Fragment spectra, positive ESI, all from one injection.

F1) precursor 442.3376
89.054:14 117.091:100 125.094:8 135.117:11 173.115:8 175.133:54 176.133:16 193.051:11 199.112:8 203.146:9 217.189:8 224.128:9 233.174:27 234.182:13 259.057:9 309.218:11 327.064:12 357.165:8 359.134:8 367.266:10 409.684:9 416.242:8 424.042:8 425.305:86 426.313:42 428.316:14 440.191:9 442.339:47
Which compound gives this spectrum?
[M+NH4]+ of C21H44O8; best candidate, uncertain: PPG (7), CC(O)COC(C)COC(C)COC(C)COC(C)COC(C)COC(C)CO. Class: Organooxygen compounds. Estimated probability 0.52. RT 4.0 min.
Candidates for C21H44O8 [M+NH4]+, with the chance of each: PPG (7), CC(O)COC(C)COC(C)COC(C)COC(C)COC(C)COC(C)CO: 0.52; CC(O)COCC(C)OCC(C)OCC(C)OCC(C)OCC(C)OCC(C)O: 0.03; not listed: 0.45

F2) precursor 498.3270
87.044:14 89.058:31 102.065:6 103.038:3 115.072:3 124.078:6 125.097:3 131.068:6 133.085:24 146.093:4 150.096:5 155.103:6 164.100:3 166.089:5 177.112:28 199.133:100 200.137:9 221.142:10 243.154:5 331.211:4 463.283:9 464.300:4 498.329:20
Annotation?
Tentative composition C23H48NO10+. A better scan would help confirm this. RT 4.0 min.

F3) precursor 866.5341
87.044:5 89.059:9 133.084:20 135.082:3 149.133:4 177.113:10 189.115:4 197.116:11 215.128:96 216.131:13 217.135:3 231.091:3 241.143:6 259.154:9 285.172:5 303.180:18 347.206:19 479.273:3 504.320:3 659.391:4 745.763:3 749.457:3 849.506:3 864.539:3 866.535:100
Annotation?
By mass alone: 89.059 C4H9O2+, 87.044 C4H7O2+. No formula scored well. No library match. RT 4.0 min.

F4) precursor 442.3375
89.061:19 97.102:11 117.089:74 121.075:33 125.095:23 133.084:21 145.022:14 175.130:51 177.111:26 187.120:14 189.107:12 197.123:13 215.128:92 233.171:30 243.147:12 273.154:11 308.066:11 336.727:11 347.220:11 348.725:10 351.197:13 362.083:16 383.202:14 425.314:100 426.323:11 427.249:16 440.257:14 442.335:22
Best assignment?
Tentative composition C21H48NO8+. A better scan would help confirm this. RT 4.0 min.

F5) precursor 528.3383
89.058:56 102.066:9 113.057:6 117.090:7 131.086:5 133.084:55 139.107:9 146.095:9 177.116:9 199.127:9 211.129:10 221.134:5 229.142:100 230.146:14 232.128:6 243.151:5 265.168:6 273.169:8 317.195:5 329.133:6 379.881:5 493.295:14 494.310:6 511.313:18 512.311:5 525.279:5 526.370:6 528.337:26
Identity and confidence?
Tentative composition C24H50NO11+. A better scan would help confirm this. Estimated probability 0.76. RT 4.0 min.

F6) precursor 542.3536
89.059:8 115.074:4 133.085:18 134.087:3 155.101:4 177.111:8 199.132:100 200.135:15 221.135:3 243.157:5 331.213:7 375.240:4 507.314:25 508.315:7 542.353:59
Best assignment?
Losses from the precursor: H2O + NH3 to 507.314. Tentative composition C25H52NO11+. Estimated probability 0.70. RT 4.1 min.

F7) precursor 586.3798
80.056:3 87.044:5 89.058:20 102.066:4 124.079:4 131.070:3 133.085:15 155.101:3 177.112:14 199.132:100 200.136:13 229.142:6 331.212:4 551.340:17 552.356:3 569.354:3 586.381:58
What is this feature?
Losses from the precursor: H2O + NH3 to 551.340. By mass alone: 89.058 C4H9O2+. Possible markers: 89.058 (polyethylene glycol unit). No formula scored well. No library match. RT 4.1 min.

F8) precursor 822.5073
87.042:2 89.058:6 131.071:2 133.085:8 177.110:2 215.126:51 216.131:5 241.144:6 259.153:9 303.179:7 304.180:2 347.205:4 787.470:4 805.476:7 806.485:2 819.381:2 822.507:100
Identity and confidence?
Losses from the precursor: NH3 to 805.476. By mass alone: 89.058 C4H9O2+. No formula scored well. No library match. RT 4.0 min.

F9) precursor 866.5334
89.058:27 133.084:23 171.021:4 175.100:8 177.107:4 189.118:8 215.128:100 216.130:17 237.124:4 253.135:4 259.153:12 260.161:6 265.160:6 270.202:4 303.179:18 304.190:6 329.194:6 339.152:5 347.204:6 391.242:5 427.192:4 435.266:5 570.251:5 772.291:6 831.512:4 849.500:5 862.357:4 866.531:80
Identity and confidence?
The ion is C39H80NO19+. A better scan would help confirm this. Estimated probability 0.94. RT 4.1 min.

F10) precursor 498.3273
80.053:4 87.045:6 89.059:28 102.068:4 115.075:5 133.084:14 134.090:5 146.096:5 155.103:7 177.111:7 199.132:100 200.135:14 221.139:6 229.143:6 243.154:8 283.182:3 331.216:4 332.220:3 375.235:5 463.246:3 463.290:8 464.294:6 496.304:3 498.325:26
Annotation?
Tentative composition C23H48NO10+. Estimated probability 0.78. RT 4.0 min.

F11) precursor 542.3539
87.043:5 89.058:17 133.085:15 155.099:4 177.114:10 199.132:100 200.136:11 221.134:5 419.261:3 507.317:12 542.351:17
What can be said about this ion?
Tentative composition C26H48N5O7+. The call may need more than this one scan. Estimated probability 0.57. RT 4.0 min.

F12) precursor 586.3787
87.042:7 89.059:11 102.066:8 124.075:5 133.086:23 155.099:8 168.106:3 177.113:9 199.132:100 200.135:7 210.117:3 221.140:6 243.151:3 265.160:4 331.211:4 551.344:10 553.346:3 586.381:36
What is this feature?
Ion C27H56NO12+, likely [M+NH4]+ of C27H52O12; structure open. A better scan would help confirm this. Estimated probability 0.72. RT 4.1 min.

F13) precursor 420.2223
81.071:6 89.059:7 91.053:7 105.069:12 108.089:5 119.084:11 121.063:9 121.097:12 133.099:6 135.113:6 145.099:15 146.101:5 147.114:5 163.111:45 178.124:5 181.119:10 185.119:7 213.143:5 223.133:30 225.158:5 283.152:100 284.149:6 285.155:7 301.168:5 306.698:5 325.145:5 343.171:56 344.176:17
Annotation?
Ion C19H34NO9+, likely [M+NH4]+ of C19H30O9; structure open. Estimated probability 0.78. RT 4.1 min.
Candidates for C19H30O9 [M+NH4]+, with the chance of each: CCC(OC(C)=O)C(C)C1OC(OC(C)=O)(C(=O)OC)CC(OC(C)=O)C1C: 0.06; CCC(OC(C)=O)C(OC(C)=O)C1OC(C)(C(=O)OC)CC(OC(C)=O)C1C: 0.04; CCC(OC(C)=O)C(OC(C)=O)C1OC(OC(C)=O)(C(=O)OC)CC(C)C1C: 0.03; not listed: 0.87

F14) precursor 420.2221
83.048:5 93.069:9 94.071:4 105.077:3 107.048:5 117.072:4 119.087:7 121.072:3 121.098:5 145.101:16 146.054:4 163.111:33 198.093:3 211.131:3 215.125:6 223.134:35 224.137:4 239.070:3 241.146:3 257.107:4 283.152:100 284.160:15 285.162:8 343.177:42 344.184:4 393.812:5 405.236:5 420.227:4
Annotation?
Tentative composition C19H34NO9+. Estimated probability 0.82. RT 4.1 min.

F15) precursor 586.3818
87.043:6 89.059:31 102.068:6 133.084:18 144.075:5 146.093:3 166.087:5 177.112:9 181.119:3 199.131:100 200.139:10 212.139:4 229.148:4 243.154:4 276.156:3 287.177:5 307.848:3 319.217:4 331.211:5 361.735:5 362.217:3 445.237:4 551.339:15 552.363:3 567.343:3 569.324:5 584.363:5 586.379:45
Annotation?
Losses from the precursor: H2O + NH3 to 551.339. Tentative composition C27H56NO12+. A better scan would help confirm this. Estimated probability 0.67. RT 4.0 min.

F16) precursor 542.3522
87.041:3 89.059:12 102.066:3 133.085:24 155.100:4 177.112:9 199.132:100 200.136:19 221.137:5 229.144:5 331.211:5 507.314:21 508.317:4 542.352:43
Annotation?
Losses from the precursor: H2O + NH3 to 507.314. Tentative composition C25H52NO11+. Estimated probability 0.70. RT 4.0 min.

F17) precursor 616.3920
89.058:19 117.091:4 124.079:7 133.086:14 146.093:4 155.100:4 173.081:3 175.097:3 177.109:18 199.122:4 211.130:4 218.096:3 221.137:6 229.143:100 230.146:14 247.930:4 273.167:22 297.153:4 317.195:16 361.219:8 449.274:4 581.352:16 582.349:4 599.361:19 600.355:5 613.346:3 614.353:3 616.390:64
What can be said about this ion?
Losses from the precursor: NH3 to 599.361, H2O + NH3 to 581.352. Ion C28H58NO13+, likely [M+NH4]+ of C28H54O13; structure open. Estimated probability 0.89. RT 4.1 min.
Candidates for C28H54O13 [M+NH4]+, with the chance of each: O=C(CCCCCCCCC(=O)OCCOCCOCCOCCOCCO)OCCOCCOCCOCCO (in silico): 0.09; O=C(O)CCCCCCCCC(=O)OCCOCCOCCOCCOCCOCCOCCOCCOCCO (in silico): 0.07; not listed: 0.84

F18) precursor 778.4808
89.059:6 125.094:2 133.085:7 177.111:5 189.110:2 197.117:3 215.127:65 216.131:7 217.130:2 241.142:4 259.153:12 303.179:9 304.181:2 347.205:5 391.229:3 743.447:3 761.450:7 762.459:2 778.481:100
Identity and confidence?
Losses from the precursor: NH3 to 761.450. By mass alone: 89.059 C4H9O2+. No formula scored well. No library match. RT 4.0 min.

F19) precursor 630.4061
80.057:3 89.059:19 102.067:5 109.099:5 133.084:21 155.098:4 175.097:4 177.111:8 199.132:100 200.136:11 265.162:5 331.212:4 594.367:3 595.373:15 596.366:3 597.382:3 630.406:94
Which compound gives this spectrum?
Peaks explained: 265.162 C12H25O6+, 199.132 C11H19O3+, 89.059 C4H9O2+. Ion C29H60NO13+, likely [M+NH4]+ of C29H56O13; structure open. Estimated probability 0.80. RT 4.1 min.

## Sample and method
Species: Homo sapiens
MS platform: maXis
Study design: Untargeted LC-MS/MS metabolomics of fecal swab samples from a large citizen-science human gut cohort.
Clinical group: unhealthy (not otherwise specified)
Extract: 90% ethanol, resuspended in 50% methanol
Material: feces
Title: AmericanGut3K dataset
